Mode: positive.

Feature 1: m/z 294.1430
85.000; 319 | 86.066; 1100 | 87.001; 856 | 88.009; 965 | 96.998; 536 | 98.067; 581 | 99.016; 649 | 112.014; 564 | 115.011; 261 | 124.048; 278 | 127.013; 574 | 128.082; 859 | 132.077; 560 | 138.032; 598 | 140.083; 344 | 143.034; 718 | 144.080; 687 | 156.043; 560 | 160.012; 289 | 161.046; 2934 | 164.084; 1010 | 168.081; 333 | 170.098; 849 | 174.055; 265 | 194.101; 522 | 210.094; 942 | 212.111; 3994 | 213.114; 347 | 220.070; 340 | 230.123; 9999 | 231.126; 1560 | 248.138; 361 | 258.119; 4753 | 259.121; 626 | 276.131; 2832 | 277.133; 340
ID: Precursor loses H2O to 276.131. By mass alone: 143.034 C6H7O4+, 128.082 C5H10N3O+. No confident formula. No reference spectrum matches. tR 23 s.

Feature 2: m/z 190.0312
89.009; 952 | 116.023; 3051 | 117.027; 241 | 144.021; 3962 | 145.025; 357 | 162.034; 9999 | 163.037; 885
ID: Probably not a sample metabolite as such: calcium adduct ion, CaC6H13NOCl+. Estimated probability 0.62. tR 89 s.

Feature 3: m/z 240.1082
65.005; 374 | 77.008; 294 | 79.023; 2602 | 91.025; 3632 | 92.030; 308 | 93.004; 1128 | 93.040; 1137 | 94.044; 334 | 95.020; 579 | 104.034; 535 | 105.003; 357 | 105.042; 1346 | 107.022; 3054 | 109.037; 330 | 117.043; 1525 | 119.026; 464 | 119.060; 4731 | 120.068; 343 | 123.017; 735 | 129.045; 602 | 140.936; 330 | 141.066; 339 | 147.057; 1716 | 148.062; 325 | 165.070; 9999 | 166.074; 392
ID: No confident formula. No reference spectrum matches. tR 138 s.

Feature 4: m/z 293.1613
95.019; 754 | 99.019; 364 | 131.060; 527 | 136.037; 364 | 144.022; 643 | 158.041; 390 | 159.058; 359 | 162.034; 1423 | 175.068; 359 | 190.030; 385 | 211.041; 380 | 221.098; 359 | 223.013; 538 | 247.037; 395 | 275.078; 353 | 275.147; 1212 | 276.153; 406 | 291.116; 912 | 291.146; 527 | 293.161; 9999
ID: By mass alone: 131.060 C8H7N2+, 99.019 C3H3N2O2+. No confident formula. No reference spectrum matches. tR 165 s.

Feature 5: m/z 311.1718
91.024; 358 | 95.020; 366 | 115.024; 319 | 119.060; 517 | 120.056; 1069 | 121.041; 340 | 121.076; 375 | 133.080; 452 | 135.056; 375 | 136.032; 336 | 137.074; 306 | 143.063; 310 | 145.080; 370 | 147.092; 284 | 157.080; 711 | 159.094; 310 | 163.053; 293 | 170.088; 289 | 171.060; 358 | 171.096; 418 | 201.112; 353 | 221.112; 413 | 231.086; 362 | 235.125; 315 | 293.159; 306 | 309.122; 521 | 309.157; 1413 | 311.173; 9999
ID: By mass alone: 121.076 C7H9N2+, 120.056 C6H6N3+. No confident formula. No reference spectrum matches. tR 175 s.

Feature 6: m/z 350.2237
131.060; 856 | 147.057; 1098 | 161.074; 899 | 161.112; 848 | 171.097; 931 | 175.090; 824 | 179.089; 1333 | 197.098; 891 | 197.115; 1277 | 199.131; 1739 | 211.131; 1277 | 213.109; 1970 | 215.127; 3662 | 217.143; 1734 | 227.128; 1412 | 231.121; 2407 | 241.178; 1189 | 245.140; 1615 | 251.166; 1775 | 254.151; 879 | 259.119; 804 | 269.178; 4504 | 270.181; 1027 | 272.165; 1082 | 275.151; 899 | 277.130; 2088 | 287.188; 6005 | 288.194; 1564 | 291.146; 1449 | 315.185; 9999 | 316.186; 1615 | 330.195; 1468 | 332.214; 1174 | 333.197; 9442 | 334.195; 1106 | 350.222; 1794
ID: Precursor loses NH3 to 333.197, H2O + NH3 to 315.185. No confident formula. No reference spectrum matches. tR 184 s.

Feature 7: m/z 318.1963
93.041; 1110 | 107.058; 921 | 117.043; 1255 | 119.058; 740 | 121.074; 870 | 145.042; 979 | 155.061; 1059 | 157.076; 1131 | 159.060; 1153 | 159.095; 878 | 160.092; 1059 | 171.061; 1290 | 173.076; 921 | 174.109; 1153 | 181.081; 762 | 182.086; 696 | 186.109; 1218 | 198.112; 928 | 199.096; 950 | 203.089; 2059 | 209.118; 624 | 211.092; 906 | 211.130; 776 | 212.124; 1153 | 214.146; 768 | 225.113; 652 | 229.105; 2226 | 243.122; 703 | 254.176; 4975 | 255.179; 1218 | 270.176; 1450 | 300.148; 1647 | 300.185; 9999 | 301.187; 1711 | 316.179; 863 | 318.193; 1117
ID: Precursor loses H2O to 300.185. By mass alone: 157.076 C10H9N2+. No confident formula. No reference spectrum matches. tR 192 s.

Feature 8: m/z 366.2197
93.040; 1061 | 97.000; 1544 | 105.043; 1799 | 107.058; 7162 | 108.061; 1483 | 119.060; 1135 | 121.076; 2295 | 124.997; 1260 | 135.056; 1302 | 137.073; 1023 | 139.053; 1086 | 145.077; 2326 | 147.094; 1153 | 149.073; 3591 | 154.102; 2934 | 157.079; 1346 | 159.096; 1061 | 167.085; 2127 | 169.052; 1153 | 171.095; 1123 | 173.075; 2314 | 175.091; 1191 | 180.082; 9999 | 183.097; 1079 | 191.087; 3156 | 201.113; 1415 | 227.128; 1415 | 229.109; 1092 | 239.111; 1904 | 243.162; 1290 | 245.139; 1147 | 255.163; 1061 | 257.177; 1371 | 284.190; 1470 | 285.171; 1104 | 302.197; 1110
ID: By mass alone: 121.076 C7H9N2+. No confident formula. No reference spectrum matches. tR 194 s.

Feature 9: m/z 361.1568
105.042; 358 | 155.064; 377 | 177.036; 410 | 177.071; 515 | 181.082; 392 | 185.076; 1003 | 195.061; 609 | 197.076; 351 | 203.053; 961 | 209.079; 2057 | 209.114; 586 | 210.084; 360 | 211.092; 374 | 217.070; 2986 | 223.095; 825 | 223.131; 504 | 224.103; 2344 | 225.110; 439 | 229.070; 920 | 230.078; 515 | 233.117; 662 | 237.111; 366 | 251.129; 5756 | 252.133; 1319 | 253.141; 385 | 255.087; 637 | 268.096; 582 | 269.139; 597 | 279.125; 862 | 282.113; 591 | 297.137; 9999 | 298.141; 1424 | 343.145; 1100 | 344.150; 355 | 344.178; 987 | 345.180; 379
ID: Tentative composition C19H22FN2O4+. A better scan would help confirm this. tR 195 s.

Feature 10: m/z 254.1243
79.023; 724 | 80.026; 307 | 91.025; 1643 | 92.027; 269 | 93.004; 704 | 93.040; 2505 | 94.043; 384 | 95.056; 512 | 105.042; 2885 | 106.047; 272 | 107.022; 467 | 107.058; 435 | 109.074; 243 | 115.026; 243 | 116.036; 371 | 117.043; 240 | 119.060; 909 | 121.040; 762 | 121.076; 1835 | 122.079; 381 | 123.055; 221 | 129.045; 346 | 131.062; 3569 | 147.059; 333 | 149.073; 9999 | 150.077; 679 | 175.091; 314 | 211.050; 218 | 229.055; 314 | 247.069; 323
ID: By mass alone: 121.076 C7H9N2+, 119.060 C7H7N2+. No confident formula. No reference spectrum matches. tR 197 s.

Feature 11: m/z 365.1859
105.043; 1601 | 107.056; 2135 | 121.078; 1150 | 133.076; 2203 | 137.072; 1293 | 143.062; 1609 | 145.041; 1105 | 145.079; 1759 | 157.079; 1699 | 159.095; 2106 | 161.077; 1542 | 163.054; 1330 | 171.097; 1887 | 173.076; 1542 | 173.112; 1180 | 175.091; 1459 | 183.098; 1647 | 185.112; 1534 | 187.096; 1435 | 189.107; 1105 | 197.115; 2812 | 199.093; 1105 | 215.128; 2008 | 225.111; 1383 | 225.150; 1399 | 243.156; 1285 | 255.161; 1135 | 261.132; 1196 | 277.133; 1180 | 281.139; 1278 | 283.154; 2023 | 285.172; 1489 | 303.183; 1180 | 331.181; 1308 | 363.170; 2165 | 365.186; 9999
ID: Tentative composition C22H25N2O3+. A better scan would help confirm this. Some main peaks are unassigned, so the spectrum may be mixed. tR 200 s.

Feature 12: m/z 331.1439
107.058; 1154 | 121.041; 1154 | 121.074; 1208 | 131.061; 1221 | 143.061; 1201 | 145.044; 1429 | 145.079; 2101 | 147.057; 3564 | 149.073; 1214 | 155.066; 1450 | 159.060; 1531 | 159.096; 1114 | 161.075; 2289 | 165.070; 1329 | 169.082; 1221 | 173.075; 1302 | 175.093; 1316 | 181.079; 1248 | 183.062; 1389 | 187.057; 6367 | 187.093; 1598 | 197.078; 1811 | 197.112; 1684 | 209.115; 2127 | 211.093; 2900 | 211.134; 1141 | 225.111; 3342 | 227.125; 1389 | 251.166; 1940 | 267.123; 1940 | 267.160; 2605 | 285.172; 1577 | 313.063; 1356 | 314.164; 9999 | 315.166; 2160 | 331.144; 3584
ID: By mass alone: 165.070 C13H9+, 131.061 C8H7N2+. No confident formula. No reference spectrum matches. tR 201 s.

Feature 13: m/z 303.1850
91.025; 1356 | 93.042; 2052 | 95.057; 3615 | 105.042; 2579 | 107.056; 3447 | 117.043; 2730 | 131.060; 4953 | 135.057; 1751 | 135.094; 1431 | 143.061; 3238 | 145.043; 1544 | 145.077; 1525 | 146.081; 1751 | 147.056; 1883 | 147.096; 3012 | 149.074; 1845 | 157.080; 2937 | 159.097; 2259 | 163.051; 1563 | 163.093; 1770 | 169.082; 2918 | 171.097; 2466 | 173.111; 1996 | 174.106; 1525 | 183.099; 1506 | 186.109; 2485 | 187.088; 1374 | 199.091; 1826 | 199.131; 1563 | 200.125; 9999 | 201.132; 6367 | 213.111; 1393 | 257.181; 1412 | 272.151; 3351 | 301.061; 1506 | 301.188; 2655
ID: Tentative composition C21H23N2+. Possibly formed in the source. tR 203 s.

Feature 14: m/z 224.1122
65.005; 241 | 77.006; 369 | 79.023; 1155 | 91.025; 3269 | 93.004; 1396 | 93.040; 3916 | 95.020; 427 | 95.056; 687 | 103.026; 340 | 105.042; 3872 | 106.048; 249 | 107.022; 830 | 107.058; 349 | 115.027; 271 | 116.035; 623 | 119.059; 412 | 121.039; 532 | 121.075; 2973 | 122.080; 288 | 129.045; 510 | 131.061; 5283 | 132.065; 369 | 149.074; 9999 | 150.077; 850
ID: No confident formula. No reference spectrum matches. tR 206 s.

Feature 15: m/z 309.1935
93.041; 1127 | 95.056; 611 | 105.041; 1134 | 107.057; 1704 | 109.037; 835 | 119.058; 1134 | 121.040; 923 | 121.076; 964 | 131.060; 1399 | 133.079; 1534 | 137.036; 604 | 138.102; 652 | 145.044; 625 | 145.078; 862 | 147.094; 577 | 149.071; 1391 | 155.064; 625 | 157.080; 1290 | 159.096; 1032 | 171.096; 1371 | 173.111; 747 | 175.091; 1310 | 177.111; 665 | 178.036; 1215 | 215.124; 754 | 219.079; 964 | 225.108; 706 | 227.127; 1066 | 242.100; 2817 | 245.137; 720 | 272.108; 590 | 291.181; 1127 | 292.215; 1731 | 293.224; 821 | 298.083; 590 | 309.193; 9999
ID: By mass alone: 138.102 C7H12N3+, 131.060 C8H7N2+, 121.076 C7H9N2+. No confident formula. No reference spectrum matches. tR 207 s.

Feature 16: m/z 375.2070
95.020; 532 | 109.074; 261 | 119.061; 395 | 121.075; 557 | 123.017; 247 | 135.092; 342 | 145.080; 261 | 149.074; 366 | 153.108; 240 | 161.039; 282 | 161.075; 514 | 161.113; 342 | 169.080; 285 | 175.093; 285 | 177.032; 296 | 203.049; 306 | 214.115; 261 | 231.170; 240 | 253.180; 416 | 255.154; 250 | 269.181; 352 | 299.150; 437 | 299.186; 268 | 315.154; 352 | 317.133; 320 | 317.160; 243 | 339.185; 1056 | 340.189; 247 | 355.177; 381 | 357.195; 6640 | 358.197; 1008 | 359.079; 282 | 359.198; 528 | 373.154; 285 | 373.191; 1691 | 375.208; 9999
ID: Tentative composition C24H27N2O2+. Another ion of the same compound would help confirm this. Estimated probability 0.53. tR 209 s.
Fragment ions: 119.061 C7H7N2+ | 121.075 C7H9N2+ | 135.092 C8H11N2+ | 339.185 C24H23N2+ | 357.195 C24H25N2O+ | 375.208 C24H27N2O2+ (precursor)

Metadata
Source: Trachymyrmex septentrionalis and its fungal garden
Instrument: impact HD
Run details: extract: dichloromethane:methanol 2:1; material: fungus garden; latitude and longitude as deposited: 34.93 N, 79.35 W
Project: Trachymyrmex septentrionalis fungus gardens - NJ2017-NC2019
Keywords: Trachymyrmex septentrionalis, Fungus garden, Fungus-growing ants
Accession: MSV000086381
